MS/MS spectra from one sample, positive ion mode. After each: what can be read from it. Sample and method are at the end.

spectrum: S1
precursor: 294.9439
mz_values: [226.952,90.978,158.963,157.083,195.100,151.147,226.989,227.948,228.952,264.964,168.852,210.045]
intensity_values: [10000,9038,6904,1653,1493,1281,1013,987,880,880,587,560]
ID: Likely inorganic or metal-containing ion. Confidence 0.80. Elutes at 580 s.

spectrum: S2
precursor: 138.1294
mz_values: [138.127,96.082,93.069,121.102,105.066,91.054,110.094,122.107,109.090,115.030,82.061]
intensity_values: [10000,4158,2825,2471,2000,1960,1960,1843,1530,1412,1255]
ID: C9H16N+; most likely C9H15N as [M+H]+. No structure assigned. Confidence 0.74. Elutes at 290 s.
Peak assignments: 138.127 precursor | 121.102 C9H13+ | 96.082 C6H10N+ | 93.069 C7H9+
Chance of each structure for C9H15N [M+H]+: Triallylamine, C=CCN(CC=C)CC=C, p=44% | other, p=56%

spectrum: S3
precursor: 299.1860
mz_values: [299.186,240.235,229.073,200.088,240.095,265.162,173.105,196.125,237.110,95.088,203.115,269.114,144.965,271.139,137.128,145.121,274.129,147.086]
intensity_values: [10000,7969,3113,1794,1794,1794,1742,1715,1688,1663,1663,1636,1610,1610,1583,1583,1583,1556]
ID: Ion formula probably C16H27O5+. A better scan would help confirm this. Some main peaks are unassigned, so the spectrum may be mixed. Elutes at 281 s.

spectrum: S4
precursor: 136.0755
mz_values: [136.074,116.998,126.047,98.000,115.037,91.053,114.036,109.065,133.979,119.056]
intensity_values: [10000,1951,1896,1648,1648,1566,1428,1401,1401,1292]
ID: Ion formula probably C8H10NO+. Elutes at 93 s.

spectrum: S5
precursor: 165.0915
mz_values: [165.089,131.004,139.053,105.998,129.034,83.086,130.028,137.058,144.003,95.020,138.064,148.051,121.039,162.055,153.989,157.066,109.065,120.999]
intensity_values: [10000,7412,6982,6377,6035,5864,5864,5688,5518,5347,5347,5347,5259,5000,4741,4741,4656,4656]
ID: Ion formula probably C10H13O2+. Another ion of the same compound would help confirm this. Some main peaks are unassigned, so the spectrum may be mixed. Elutes at 161 s.

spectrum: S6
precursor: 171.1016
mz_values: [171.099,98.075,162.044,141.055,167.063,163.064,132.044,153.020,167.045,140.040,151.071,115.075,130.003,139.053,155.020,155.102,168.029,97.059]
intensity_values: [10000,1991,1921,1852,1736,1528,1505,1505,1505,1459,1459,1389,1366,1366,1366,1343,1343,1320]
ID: Ion formula probably C9H15O3+. Some main peaks are unassigned, so the spectrum may be mixed. Elutes at 129 s.

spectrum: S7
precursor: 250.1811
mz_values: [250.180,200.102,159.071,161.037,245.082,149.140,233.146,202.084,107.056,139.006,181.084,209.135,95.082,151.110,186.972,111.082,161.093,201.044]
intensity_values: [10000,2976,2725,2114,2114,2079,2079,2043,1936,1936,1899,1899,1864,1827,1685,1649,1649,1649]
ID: Ion formula probably C15H24NO2+. A better scan would help confirm this. Some main peaks are unassigned, so the spectrum may be mixed. Elutes at 273 s.

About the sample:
Organism: Homo sapiens
Mass spectrometer: maXis
Study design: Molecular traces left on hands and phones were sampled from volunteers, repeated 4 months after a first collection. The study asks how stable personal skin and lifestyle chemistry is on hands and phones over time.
Extract: ethanol-water (1:1)
Method: maXis Impact, ESI positive
Time: 4 months after first collection (Time2)
Material: phone surface swab
Project: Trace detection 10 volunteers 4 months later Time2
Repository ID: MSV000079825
